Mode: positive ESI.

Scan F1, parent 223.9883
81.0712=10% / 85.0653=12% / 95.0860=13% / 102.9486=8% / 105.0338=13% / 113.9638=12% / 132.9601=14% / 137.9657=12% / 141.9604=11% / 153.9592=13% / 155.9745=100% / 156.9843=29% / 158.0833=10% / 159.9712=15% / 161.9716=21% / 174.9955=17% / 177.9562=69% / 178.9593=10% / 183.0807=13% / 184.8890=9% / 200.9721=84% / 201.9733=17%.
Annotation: Reads as inorganic or metal-containing ion. Confidence 0.80. Eluted at 4.5 min.

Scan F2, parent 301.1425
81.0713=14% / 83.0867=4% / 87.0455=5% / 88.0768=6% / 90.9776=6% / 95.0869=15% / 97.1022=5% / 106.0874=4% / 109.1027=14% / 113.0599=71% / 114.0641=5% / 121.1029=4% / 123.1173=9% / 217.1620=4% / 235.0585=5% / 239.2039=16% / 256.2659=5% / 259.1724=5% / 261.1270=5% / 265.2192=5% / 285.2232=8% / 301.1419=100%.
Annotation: Small ions: 123.1173 C9H15+, 113.0599 C6H9O2+. Eluted at 4.5 min.

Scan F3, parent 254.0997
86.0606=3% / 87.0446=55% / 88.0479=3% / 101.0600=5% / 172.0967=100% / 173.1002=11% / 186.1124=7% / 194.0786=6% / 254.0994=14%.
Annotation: Tentatively 2-[acetyl(2-acetyloxyethyl)amino]ethyl acetate, CC(=O)OCCN(CCOC(C)=O)C(C)=O (C10H17NO5, [M+Na]+). Likely class: Carboxylic acids and derivatives. Confidence 0.65. Eluted at 4.5 min.
Fragment ions: 254.0994 precursor | 194.0786 C8H13NNaO3+ (loss of C2H4O2) | 186.1124 C9H16NO3+ (loss of CHNaO2) | 172.0967 C8H14NO3+ (loss of C2H3NaO2) | 101.0600 C5H9O2+ | 87.0446 C4H7O2+
Candidates for C10H17NO5 [M+Na]+, with the chance of each: 2-[acetyl(2-acetyloxyethyl)amino]ethyl acetate, CC(=O)OCCN(CCOC(C)=O)C(C)=O: 0.65 | something else: 0.35

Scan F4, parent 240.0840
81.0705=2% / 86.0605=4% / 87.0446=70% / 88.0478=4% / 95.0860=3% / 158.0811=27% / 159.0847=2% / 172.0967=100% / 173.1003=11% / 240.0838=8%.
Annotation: Small ions: 172.0967 C8H14NO3+, 158.0811 C7H12NO3+, 87.0446 C4H7O2+. Ranked ion formulas (unconfirmed): C9H15NNaO5+ (score 0.25, explains 82%). Eluted at 4.5 min.

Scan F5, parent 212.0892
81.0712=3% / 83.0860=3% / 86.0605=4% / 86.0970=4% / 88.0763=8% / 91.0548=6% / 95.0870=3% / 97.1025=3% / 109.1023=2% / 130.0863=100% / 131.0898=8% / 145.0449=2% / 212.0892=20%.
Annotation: Ion C8H15NNaO4+, likely [M+Na]+ of C8H15NO4; structure open. Likely class: Carboxylic acids and derivatives. Confidence 0.76. Eluted at 4.5 min.
Fragment ions: 212.0892 precursor | 130.0863 C6H12NO2+ (loss of C2H3NaO2) | 91.0548 C7H7+ | 88.0763 C4H10NO+ | 86.0605 C4H8NO+
Candidates for C8H15NO4 [M+Na]+, with the chance of each: CC(=O)OCCN(CCO)C(C)=O (in silico): 0.15 | something else: 0.85

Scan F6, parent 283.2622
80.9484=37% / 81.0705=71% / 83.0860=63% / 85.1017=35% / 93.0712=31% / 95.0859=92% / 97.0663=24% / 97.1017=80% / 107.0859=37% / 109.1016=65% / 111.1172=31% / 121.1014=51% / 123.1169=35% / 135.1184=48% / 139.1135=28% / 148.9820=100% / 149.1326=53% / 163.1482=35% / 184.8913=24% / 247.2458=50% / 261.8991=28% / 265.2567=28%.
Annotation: Composition C18H35O2+; not identified further. This ion alone may not settle the call. Eluted at 4.6 min.

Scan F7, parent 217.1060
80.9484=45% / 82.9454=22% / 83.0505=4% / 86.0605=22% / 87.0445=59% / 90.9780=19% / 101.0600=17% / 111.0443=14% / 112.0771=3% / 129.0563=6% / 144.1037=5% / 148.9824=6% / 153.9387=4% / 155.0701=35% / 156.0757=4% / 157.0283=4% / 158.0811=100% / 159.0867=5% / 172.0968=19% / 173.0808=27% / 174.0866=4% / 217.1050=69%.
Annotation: Small ions: 173.0808 C8H13O4+, 172.0968 C8H14NO3+, 158.0811 C7H12NO3+, 155.0701 C8H11O3+, 111.0443 C6H7O2+, 101.0600 C5H9O2+, 87.0445 C4H7O2+, 86.0605 C4H8NO+. Eluted at 4.6 min.

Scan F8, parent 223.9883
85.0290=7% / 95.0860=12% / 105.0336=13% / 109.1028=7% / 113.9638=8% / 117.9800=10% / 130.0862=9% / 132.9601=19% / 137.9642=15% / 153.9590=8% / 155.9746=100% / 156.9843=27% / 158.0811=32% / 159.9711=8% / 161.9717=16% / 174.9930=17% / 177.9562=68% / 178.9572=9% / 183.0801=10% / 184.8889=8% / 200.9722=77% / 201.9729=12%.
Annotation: Reads as inorganic or metal-containing ion. Confidence 0.80. Eluted at 4.6 min.

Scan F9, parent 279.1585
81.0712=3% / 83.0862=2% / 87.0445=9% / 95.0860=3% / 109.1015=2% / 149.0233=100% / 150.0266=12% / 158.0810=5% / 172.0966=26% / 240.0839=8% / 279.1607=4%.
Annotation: Ion C16H23O4+, likely [M+H]+ of C16H22O4; structure open. Confidence 0.76. Eluted at 4.6 min.
Fragment ions: 279.1607 precursor | 149.0233 C8H5O3+ | 87.0445 C4H7O2+
Candidates for C16H22O4 [M+H]+, with the chance of each: Dibutyl phthalate, CCCCOC(=O)c1ccccc1C(=O)OCCCC: 0.26 | Diisobutyl phthalate, CC(C)COC(=O)c1ccccc1C(=O)OCC(C)C: 0.03 | something else: 0.71

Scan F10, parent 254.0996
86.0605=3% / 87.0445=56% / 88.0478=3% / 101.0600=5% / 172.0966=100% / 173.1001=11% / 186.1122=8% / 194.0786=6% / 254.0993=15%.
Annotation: Tentatively 2-[acetyl(2-acetyloxyethyl)amino]ethyl acetate, CC(=O)OCCN(CCOC(C)=O)C(C)=O (C10H17NO5, [M+Na]+). Likely class: Carboxylic acids and derivatives. Confidence 0.65. Eluted at 4.6 min.
Fragment ions: 254.0993 precursor | 194.0786 C8H13NNaO3+ (loss of C2H4O2) | 186.1122 C9H16NO3+ (loss of CHNaO2) | 172.0966 C8H14NO3+ (loss of C2H3NaO2) | 101.0600 C5H9O2+ | 87.0445 C4H7O2+
Candidates for C10H17NO5 [M+Na]+, with the chance of each: 2-[acetyl(2-acetyloxyethyl)amino]ethyl acetate, CC(=O)OCCN(CCOC(C)=O)C(C)=O: 0.65 | something else: 0.35

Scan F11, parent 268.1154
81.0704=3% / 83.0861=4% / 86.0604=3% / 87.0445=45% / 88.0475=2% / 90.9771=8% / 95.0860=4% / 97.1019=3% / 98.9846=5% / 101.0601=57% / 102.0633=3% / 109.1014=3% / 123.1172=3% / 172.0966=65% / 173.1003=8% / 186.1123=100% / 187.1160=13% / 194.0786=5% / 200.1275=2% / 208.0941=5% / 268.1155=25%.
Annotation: Ion C11H19NNaO5+, likely [M+Na]+ of C11H19NO5; structure open. Likely class: Carboxylic acids and derivatives. This ion alone may not settle the call. Confidence 0.81. Eluted at 4.6 min.
Fragment ions: 268.1155 precursor | 208.0941 C9H15NNaO3+ (loss of C2H4O2) | 194.0786 C8H13NNaO3+ (loss of C3H6O2) | 186.1123 C9H16NO3+ (loss of C2H3NaO2) | 172.0966 C8H14NO3+ (loss of C3H5NaO2) | 101.0601 C5H9O2+ | 87.0445 C4H7O2+

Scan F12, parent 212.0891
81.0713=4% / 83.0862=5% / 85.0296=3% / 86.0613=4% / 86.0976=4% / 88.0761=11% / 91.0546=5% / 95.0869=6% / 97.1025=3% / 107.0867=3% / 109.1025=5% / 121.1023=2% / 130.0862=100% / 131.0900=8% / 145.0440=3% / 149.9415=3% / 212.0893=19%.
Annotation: Ion C8H15NNaO4+, likely [M+Na]+ of C8H15NO4; structure open. Confidence 0.76. Eluted at 4.6 min.
Fragment ions: 212.0893 precursor | 130.0862 C6H12NO2+ (loss of C2H3NaO2) | 91.0546 C7H7+ | 88.0761 C4H10NO+ | 83.0862 C6H11+
Candidates for C8H15NO4 [M+Na]+, with the chance of each: CC(=O)OCCN(CCO)C(C)=O (in silico): 0.15 | something else: 0.85

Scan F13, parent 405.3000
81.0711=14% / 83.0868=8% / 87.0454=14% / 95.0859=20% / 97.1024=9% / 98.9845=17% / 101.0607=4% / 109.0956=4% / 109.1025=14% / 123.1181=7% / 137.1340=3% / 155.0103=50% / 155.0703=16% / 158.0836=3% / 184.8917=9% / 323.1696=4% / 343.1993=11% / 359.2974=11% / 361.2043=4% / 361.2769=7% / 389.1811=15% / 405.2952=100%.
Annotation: Small ions: 155.0703 C8H11O3+, 95.0859 C7H11+. Eluted at 4.7 min.

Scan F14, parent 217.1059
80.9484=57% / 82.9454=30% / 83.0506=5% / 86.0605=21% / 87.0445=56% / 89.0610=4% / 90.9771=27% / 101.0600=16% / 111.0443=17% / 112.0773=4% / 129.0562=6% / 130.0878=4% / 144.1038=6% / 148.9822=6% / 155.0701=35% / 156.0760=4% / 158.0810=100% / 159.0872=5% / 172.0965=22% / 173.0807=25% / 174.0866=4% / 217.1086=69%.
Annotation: Small ions: 172.0965 C8H14NO3+, 158.0810 C7H12NO3+, 155.0701 C8H11O3+, 111.0443 C6H7O2+, 101.0600 C5H9O2+, 87.0445 C4H7O2+, 86.0605 C4H8NO+. Eluted at 4.7 min.

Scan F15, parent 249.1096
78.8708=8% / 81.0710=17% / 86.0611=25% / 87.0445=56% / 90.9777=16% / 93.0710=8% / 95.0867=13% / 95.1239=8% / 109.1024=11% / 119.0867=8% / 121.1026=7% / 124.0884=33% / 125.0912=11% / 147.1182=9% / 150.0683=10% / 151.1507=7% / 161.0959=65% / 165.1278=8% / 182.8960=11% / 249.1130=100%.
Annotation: Small ions: 165.1278 C11H17O+, 87.0445 C4H7O2+. Eluted at 4.7 min.

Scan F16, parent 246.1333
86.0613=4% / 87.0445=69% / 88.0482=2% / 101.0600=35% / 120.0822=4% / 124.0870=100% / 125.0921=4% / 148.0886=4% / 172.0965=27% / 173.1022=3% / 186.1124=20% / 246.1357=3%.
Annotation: Ion C11H20NO5+, likely [M+H]+ of C11H19NO5; structure open. Confidence 0.91. Eluted at 4.7 min.
Fragment ions: 246.1357 precursor | 186.1124 C9H16NO3+ (loss of C2H4O2) | 172.0965 C8H14NO3+ (loss of C3H6O2) | 101.0600 C5H9O2+ | 87.0445 C4H7O2+
Candidates for C11H19NO5 [M+H]+, with the chance of each: CCC(=O)OCCN(CCOC(C)=O)C(C)=O (in silico): 0.14 | CCC(=O)N(CCOC(C)=O)CCOC(C)=O (in silico): 0.05 | something else: 0.81

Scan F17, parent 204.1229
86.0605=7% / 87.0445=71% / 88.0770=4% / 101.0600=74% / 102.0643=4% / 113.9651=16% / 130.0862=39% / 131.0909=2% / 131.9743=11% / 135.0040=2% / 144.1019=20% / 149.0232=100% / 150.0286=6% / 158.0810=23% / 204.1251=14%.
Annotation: Composition C9H18NO4+; not identified further. Likely class: Carboxylic acids and derivatives. Confidence 0.99. Eluted at 4.7 min.
Fragment ions: 204.1251 precursor | 158.0810 C7H12NO3+ (loss of C2H6O) | 144.1019 C7H14NO2+ (loss of C2H4O2) | 130.0862 C6H12NO2+ (loss of C3H6O2) | 101.0600 C5H9O2+ | 87.0445 C4H7O2+ | 86.0605 C4H8NO+

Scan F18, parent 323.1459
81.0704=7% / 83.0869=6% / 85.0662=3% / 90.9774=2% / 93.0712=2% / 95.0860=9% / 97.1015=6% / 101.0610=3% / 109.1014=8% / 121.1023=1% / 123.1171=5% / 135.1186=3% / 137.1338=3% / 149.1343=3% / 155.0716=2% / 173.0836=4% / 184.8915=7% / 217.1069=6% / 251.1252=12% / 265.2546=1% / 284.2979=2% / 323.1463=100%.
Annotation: Best ion formula, uncertain: C15H24NaO6+. A better scan would help confirm this. Confidence 0.79. Eluted at 4.7 min.
Fragment ions: 323.1463 precursor | 251.1252 C12H20NaO4+ (loss of C3H4O2) | 217.1069 C10H17O5+ | 123.1171 C9H15+ | 109.1014 C8H13+ | 97.1015 C7H13+ | 95.0860 C7H11+ | 81.0704 C6H9+

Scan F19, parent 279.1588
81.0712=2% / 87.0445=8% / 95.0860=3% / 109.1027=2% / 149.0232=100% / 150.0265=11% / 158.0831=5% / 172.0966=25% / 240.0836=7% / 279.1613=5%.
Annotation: Ion C16H23O4+, likely [M+H]+ of C16H22O4; structure open. Likely class: Benzene and substituted derivatives. Confidence 0.76. Eluted at 4.7 min.
Fragment ions: 279.1613 precursor | 149.0232 C8H5O3+ | 87.0445 C4H7O2+
Candidates for C16H22O4 [M+H]+, with the chance of each: Dibutyl phthalate, CCCCOC(=O)c1ccccc1C(=O)OCCCC: 0.26 | Diisobutyl phthalate, CC(C)COC(=O)c1ccccc1C(=O)OCC(C)C: 0.03 | something else: 0.71

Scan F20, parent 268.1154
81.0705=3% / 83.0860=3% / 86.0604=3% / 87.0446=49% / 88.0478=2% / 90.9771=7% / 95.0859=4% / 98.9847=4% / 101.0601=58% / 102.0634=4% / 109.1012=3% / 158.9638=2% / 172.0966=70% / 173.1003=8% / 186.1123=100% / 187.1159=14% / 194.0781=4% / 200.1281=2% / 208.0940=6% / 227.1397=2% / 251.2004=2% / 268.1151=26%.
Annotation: Best ion formula, uncertain: C11H19NNaO5+. This ion alone may not settle the call. Confidence 0.87. Eluted at 4.7 min.
Fragment ions: 268.1151 precursor | 208.0940 C9H15NNaO3+ (loss of C2H4O2) | 186.1123 C9H16NO3+ (loss of C2H3NaO2) | 172.0966 C8H14NO3+ (loss of C3H5NaO2) | 101.0601 C5H9O2+ | 87.0446 C4H7O2+

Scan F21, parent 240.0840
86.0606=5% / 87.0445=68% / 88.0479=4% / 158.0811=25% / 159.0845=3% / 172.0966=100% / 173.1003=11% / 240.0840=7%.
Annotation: Small ions: 172.0966 C8H14NO3+, 158.0811 C7H12NO3+, 87.0445 C4H7O2+. Ranked ion formulas (unconfirmed): C9H15NNaO5+ (score 0.32, explains 82%). Eluted at 4.7 min.

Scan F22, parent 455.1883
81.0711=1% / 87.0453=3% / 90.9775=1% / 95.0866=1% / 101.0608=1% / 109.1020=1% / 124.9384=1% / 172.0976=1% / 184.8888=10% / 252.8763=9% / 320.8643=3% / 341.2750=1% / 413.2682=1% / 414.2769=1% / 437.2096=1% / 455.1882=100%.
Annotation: Composition C20H32NaO10+; not identified further. This ion alone may not settle the call. Eluted at 4.7 min.

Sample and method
Sample origin: Rothia sp.
Instrument: Q-Exactive
Preparation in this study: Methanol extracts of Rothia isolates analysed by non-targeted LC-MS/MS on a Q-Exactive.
Sample: extract: methanol; strain: isolate 32
Dataset: Rothia Isolates
